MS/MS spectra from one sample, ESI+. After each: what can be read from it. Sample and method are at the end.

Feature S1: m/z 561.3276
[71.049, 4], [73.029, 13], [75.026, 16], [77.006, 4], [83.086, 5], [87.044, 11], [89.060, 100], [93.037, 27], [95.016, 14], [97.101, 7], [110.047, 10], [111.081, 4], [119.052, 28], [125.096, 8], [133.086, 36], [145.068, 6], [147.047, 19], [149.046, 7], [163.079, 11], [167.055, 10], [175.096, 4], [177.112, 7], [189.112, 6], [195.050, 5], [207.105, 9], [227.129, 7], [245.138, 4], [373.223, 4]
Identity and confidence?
Ion formula probably C28H49O11+. It comes off at 4.5 min.
Fragment ions: 227.129: C12H19O4+; 195.050: C6H11O7+; 189.112: C9H17O4+; 177.112: C8H17O4+; 167.055: C5H11O6+; 149.046: C5H9O5+; 133.086: C6H13O3+; 125.096: C8H13O+; 97.101: C7H13+; 89.060: C4H9O2+; 87.044: C4H7O2+; 83.086: C6H11+; 73.029: C3H5O2+; 71.049: C4H7O+

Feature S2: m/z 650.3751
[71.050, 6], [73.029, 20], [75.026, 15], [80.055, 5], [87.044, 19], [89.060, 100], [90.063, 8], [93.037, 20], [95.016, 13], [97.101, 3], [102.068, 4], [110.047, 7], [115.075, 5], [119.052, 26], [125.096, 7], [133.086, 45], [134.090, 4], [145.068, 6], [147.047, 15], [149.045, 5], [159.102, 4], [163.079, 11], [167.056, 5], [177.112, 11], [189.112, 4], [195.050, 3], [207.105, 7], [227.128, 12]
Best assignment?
Ion formula probably C31H56NO13+. It comes off at 4.5 min.
Fragment ions: 227.128: C12H19O4+; 177.112: C8H17O4+; 167.056: C5H11O6+; 149.045: C5H9O5+; 133.086: C6H13O3+; 125.096: C8H13O+; 115.075: C6H11O2+; 89.060: C4H9O2+; 87.044: C4H7O2+; 73.029: C3H5O2+; 71.050: C4H7O+

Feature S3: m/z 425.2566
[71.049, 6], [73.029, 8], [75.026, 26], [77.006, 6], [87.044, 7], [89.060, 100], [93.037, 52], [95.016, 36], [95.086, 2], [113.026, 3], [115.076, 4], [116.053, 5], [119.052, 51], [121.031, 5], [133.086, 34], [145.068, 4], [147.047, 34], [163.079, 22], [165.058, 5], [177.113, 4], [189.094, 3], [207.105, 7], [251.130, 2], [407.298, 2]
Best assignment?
Ion formula probably C20H41O7S+. This ion alone may not settle the call. It comes off at 4.5 min.
Fragment ions: 207.105: C9H19O3S+; 177.113: C8H17O4+; 165.058: C6H13O3S+; 163.079: C7H15O2S+; 147.047: C6H11O2S+; 145.068: C7H13OS+; 133.086: C6H13O3+; 121.031: C4H9O2S+; 119.052: C5H11OS+; 115.076: C6H11O2+; 95.016: C2H7O2S+; 93.037: C3H9OS+; 89.060: C4H9O2+; 87.044: C4H7O2+; 77.006: C2H5OS+; 75.026: C3H7S+; 73.029: C3H5O2+; 71.049: C4H7O+

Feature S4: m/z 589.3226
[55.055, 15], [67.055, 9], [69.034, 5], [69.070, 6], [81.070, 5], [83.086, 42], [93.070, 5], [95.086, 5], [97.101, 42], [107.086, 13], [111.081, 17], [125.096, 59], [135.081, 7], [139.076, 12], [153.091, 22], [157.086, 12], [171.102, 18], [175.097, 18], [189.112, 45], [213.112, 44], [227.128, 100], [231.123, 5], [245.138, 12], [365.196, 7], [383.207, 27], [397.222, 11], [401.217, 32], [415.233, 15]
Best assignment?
Ion formula probably C29H49O12+. It comes off at 4.6 min.
Fragment ions: 415.233: C21H35O8+ (C8H14O4 lost); 401.217: C20H33O8+ (C9H16O4 lost); 397.222: C21H33O7+ (C8H16O5 lost); 383.207: C20H31O7+; 365.196: C20H29O6+; 231.123: C11H19O5+; 227.128: C12H19O4+; 213.112: C11H17O4+; 189.112: C9H17O4+; 175.097: C8H15O4+; 171.102: C9H15O3+; 157.086: C8H13O3+; 153.091: C9H13O2+; 139.076: C8H11O2+; 135.081: C9H11O+; 125.096: C8H13O+; 111.081: C7H11O+; 107.086: C8H11+; 97.101: C7H13+; 95.086: C7H11+; 93.070: C7H9+; 83.086: C6H11+; 81.070: C6H9+; 69.070: C5H9+; 69.034: C4H5O+; 67.055: C5H7+; 55.055: C4H7+

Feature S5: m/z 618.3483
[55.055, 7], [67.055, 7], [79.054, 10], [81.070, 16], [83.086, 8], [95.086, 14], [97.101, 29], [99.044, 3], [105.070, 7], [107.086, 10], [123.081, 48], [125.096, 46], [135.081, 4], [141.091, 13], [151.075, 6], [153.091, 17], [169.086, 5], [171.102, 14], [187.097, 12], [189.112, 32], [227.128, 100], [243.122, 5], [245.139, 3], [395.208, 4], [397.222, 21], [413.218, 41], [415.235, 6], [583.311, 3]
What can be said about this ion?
Ion formula probably C30H52NO12+. This ion alone may not settle the call. It comes off at 4.6 min.
Fragment ions: 413.218: C21H33O8+; 397.222: C21H33O7+; 395.208: C21H31O7+; 243.122: C12H19O5+; 227.128: C12H19O4+; 189.112: C9H17O4+; 187.097: C9H15O4+; 171.102: C9H15O3+; 169.086: C9H13O3+; 153.091: C9H13O2+; 151.075: C9H11O2+; 141.091: C8H13O2+; 135.081: C9H11O+; 125.096: C8H13O+; 123.081: C8H11O+; 107.086: C8H11+; 105.070: C8H9+; 97.101: C7H13+; 95.086: C7H11+; 83.086: C6H11+; 81.070: C6H9+; 79.054: C6H7+; 67.055: C5H7+; 55.055: C4H7+

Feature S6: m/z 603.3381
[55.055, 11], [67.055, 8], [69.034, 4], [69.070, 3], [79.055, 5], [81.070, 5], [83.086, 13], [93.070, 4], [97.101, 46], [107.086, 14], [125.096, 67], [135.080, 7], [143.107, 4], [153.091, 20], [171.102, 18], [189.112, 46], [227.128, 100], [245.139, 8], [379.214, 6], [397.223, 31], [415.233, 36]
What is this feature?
Ion formula probably C30H51O12+. It comes off at 4.7 min.
Fragment ions: 415.233: C21H35O8+ (C9H16O4 lost); 397.223: C21H33O7+; 245.139: C12H21O5+; 227.128: C12H19O4+; 189.112: C9H17O4+; 171.102: C9H15O3+; 153.091: C9H13O2+; 135.080: C9H11O+; 125.096: C8H13O+; 107.086: C8H11+; 97.101: C7H13+; 83.086: C6H11+; 81.070: C6H9+; 79.055: C6H7+; 67.055: C5H7+; 55.055: C4H7+

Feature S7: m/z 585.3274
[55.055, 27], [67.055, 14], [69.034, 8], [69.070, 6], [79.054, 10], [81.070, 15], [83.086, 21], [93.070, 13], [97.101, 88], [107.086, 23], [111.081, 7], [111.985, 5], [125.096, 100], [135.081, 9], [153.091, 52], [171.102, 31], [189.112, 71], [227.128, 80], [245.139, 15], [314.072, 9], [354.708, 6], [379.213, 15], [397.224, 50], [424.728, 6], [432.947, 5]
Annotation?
Ion formula probably C30H49O11+. It comes off at 4.7 min.
Fragment ions: 245.139: C12H21O5+; 227.128: C12H19O4+; 189.112: C9H17O4+; 171.102: C9H15O3+; 153.091: C9H13O2+; 135.081: C9H11O+; 125.096: C8H13O+; 111.081: C7H11O+; 107.086: C8H11+; 97.101: C7H13+; 93.070: C7H9+; 83.086: C6H11+; 81.070: C6H9+; 79.054: C6H7+; 69.070: C5H9+; 69.034: C4H5O+; 67.055: C5H7+; 55.055: C4H7+

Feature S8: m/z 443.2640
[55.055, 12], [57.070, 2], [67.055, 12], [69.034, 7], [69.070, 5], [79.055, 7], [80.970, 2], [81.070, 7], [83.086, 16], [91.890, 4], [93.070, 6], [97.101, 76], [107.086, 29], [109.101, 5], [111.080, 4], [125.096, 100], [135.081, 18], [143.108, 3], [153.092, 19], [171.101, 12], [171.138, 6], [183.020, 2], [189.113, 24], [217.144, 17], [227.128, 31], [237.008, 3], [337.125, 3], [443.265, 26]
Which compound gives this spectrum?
Ion formula probably C23H39O8+. It comes off at 4.7 min.
Fragment ions: 443.265: C23H39O8+ (precursor); 227.128: C12H19O4+; 217.144: C11H21O4+; 189.113: C9H17O4+; 171.138: C10H19O2+; 171.101: C9H15O3+; 153.092: C9H13O2+; 135.081: C9H11O+; 125.096: C8H13O+; 109.101: C8H13+; 107.086: C8H11+; 97.101: C7H13+; 93.070: C7H9+; 83.086: C6H11+; 81.070: C6H9+; 79.055: C6H7+; 69.070: C5H9+; 69.034: C4H5O+; 67.055: C5H7+; 55.055: C4H7+

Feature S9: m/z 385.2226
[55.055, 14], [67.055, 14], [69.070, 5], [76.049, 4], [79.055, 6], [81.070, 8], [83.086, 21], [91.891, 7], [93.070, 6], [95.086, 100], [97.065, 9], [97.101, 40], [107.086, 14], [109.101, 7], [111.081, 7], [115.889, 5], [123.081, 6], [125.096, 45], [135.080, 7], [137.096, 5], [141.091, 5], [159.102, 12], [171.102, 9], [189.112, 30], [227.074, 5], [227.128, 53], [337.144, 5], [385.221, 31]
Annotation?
Tentative formulas, best first: C20H33O7+, score 0.79. If C20H33O7+: fragments: 227.128 C12H19O4+, 189.112 C9H17O4+, 171.102 C9H15O3+, 159.102 C8H15O3+, 141.091 C8H13O2+, 137.096 C9H13O+, 135.080 C9H11O+, 125.096 C8H13O+, 123.081 C8H11O+, 111.081 C7H11O+, 109.101 C8H13+, 107.086 C8H11+, 97.101 C7H13+, 97.065 C6H9O+, 95.086 C7H11+, 93.070 C7H9+, 83.086 C6H11+, 81.070 C6H9+, 79.055 C6H7+, 69.070 C5H9+, 67.055 C5H7+, 55.055 C4H7+. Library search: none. It comes off at 4.8 min.

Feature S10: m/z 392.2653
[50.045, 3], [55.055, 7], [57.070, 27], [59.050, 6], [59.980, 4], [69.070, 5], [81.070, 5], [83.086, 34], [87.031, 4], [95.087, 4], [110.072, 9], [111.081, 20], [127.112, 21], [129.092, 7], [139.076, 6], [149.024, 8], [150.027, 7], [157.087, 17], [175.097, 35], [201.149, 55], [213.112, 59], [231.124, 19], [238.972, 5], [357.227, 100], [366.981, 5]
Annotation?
Ion C19H38NO7+, likely [M+NH4]+ of C19H34O7; structure open. It comes off at 4.8 min.
Fragment ions: 357.227: C19H33O6+ (H2O + NH3 lost); 231.124: C11H19O5+ (C8H19NO2 lost); 213.112: C11H17O4+ (C8H21NO3 lost); 201.149: C11H21O3+ (C8H17NO4 lost); 175.097: C8H15O4+; 157.087: C8H13O3+; 149.024: C8H5O3+; 139.076: C8H11O2+; 129.092: C7H13O2+; 127.112: C8H15O+; 111.081: C7H11O+; 95.087: C7H11+; 83.086: C6H11+; 81.070: C6H9+; 69.070: C5H9+; 59.050: C3H7O+; 57.070: C4H9+; 55.055: C4H7+

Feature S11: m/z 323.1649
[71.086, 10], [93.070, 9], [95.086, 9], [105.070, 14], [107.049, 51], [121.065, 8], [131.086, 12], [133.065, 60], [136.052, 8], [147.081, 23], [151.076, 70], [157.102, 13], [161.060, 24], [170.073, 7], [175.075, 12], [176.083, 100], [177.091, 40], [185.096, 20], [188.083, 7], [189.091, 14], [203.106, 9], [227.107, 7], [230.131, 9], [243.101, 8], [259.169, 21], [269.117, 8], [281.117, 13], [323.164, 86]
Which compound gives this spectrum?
Mass differences fit C3H6 to 281.117. Tentative formulas, best first: C21H23O3+, score 0.88. If C21H23O3+: peaks explained: 281.117 C18H17O3+, 269.117 C17H17O3+, 243.101 C15H15O3+, 227.107 C15H15O2+, 203.106 C13H15O2+, 189.091 C12H13O2+, 185.096 C13H13O+, 177.091 C11H13O2+, 175.075 C11H11O2+, 161.060 C10H9O2+, 157.102 C12H13+, 151.076 C9H11O2+, 147.081 C10H11O+, 133.065 C9H9O+, 131.086 C10H11+, 121.065 C8H9O+, 107.049 C7H7O+, 105.070 C8H9+, 95.086 C7H11+, 93.070 C7H9+, 71.086 C5H11+. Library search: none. It comes off at 4.8 min.

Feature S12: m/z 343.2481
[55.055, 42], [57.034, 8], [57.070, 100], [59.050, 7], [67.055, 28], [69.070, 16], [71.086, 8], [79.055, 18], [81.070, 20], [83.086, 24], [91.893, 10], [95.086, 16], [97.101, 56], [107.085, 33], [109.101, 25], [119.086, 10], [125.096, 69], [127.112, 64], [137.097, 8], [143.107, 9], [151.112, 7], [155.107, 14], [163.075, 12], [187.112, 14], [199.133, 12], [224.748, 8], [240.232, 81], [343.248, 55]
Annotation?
Ion formula probably C19H35O5+. It comes off at 4.8 min.
Fragment ions: 343.248: C19H35O5+ (precursor); 199.133: C11H19O3+ (C8H16O2 lost); 187.112: C13H15O+ (C6H20O4 lost); 163.075: C10H11O2+ (C9H24O3 lost); 155.107: C9H15O2+ (C10H20O3 lost); 151.112: C10H15O+ (C9H20O4 lost); 143.107: C8H15O2+; 137.097: C9H13O+; 127.112: C8H15O+; 125.096: C8H13O+; 119.086: C9H11+; 109.101: C8H13+; 107.085: C8H11+; 97.101: C7H13+; 95.086: C7H11+; 83.086: C6H11+; 81.070: C6H9+; 79.055: C6H7+; 71.086: C5H11+; 69.070: C5H9+; 67.055: C5H7+; 59.050: C3H7O+; 57.070: C4H9+; 57.034: C3H5O+; 55.055: C4H7+

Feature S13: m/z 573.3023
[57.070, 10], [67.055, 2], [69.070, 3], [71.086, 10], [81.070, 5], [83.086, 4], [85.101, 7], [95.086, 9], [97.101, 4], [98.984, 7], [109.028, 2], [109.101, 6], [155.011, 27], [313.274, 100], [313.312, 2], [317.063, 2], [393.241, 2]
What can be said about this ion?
Likely the lipid LPI 16:0 (C25H49O12P, [M+H]+). It comes off at 4.9 min.
Fragment ions: 313.274: C19H37O3+; 155.011: C3H8O5P+; 109.101: C8H13+; 98.984: H4O4P+; 95.086: C7H11+; 85.101: C6H13+; 83.086: C6H11+; 81.070: C6H9+; 71.086: C5H11+; 57.070: C4H9+

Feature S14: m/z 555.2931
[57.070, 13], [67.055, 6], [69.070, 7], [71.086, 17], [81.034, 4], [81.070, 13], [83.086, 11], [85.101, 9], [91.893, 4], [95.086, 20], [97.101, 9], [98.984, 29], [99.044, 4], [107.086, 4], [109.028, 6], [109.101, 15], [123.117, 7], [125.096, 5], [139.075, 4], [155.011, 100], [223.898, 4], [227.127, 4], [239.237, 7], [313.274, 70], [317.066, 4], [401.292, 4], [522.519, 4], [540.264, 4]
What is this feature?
Tentatively the lipid LPI 16:0 (C25H49O12P, [M+H-H2O]+). It comes off at 4.9 min.
Fragment ions: 313.274: C19H37O3+; 239.237: C16H31O+; 155.011: C3H8O5P+; 125.096: C8H13O+; 123.117: C9H15+; 109.101: C8H13+; 109.028: C6H5O2+; 107.086: C8H11+; 98.984: H4O4P+; 97.101: C7H13+; 95.086: C7H11+; 85.101: C6H13+; 83.086: C6H11+; 81.070: C6H9+; 71.086: C5H11+; 69.070: C5H9+; 67.055: C5H7+; 57.070: C4H9+

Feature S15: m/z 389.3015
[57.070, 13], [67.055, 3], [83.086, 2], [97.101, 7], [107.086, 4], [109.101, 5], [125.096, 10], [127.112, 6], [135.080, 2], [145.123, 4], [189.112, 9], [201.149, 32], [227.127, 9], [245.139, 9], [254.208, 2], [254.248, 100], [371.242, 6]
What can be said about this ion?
Ion formula probably C20H41N2O5+. This ion alone may not settle the call. It comes off at 4.9 min.
Fragment ions: 254.248: C16H32NO+ (C4H9NO4 lost); 245.139: C12H21O5+ (C8H20N2 lost); 201.149: C11H21O3+ (C9H20N2O2 lost); 189.112: C9H17O4+; 127.112: C8H15O+; 125.096: C8H13O+; 109.101: C8H13+; 97.101: C7H13+; 57.070: C4H9+

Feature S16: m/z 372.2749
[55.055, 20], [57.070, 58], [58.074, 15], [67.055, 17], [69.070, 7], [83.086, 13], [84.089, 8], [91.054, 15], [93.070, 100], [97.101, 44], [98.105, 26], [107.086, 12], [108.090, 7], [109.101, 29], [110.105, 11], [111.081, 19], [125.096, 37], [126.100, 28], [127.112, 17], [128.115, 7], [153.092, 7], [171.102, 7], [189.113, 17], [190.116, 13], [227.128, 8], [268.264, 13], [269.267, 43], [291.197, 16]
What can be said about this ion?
Ion C20H38NO5+, likely [M+NH4]+ of C20H34O5; structure open. It comes off at 4.9 min.
Fragment ions: 268.264: C17H34NO+ (C3H4O4 lost); 227.128: C12H19O4+ (C8H19NO lost); 189.113: C9H17O4+ (C11H21NO lost); 171.102: C9H15O3+; 127.112: C8H15O+; 125.096: C8H13O+; 111.081: C7H11O+; 109.101: C8H13+; 107.086: C8H11+; 97.101: C7H13+; 93.070: C7H9+; 91.054: C7H7+; 83.086: C6H11+; 69.070: C5H9+; 67.055: C5H7+; 57.070: C4H9+; 55.055: C4H7+

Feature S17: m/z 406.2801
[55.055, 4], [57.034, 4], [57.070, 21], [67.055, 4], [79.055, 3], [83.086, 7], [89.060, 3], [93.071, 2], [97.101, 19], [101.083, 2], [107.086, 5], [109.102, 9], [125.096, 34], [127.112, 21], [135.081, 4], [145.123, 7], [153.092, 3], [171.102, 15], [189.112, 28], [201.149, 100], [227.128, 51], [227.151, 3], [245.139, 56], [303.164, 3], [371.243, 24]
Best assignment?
Ion formula probably C20H40NO7+. It comes off at 4.9 min.
Fragment ions: 371.243: C20H35O6+ (H2O + NH3 lost); 245.139: C12H21O5+ (C8H19NO2 lost); 201.149: C11H21O3+; 189.112: C9H17O4+; 171.102: C9H15O3+; 145.123: C8H17O2+; 127.112: C8H15O+; 125.096: C8H13O+; 109.102: C8H13+; 107.086: C8H11+; 97.101: C7H13+; 83.086: C6H11+; 57.070: C4H9+; 57.034: C3H5O+

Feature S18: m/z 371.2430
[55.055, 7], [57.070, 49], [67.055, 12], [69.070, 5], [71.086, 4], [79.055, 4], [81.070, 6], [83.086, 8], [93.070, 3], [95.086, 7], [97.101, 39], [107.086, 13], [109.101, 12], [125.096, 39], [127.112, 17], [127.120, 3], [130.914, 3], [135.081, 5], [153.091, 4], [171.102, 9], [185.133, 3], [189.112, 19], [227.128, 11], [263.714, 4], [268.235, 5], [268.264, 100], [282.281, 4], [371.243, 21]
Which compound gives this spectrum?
Ion formula probably C20H35O6+. It comes off at 4.9 min.
Fragment ions: 371.243: C20H35O6+ (precursor); 227.128: C12H19O4+ (C8H16O2 lost); 189.112: C9H17O4+ (C11H18O2 lost); 171.102: C9H15O3+; 135.081: C9H11O+; 127.112: C8H15O+; 125.096: C8H13O+; 109.101: C8H13+; 107.086: C8H11+; 97.101: C7H13+; 95.086: C7H11+; 83.086: C6H11+; 81.070: C6H9+; 79.055: C6H7+; 69.070: C5H9+; 67.055: C5H7+; 57.070: C4H9+; 55.055: C4H7+

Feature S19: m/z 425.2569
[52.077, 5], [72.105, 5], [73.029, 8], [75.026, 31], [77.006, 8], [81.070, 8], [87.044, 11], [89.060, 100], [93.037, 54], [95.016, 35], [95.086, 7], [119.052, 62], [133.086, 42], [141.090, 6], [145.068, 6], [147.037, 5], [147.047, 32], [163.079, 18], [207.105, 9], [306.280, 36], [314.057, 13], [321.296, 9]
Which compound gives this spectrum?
Ion formula probably C20H41O7S+. This ion alone may not settle the call. It comes off at 5.0 min.
Fragment ions: 207.105: C9H19O3S+; 163.079: C7H15O2S+; 147.047: C6H11O2S+; 145.068: C7H13OS+; 141.090: C8H13O2+; 133.086: C6H13O3+; 119.052: C5H11OS+; 95.086: C7H11+; 95.016: C2H7O2S+; 93.037: C3H9OS+; 89.060: C4H9O2+; 87.044: C4H7O2+; 81.070: C6H9+; 77.006: C2H5OS+; 75.026: C3H7S+; 73.029: C3H5O2+

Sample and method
Source: Homo sapiens
Acquired on: Q Exactive
Material: skin swab
Dataset: Pharm vs Control Skin study
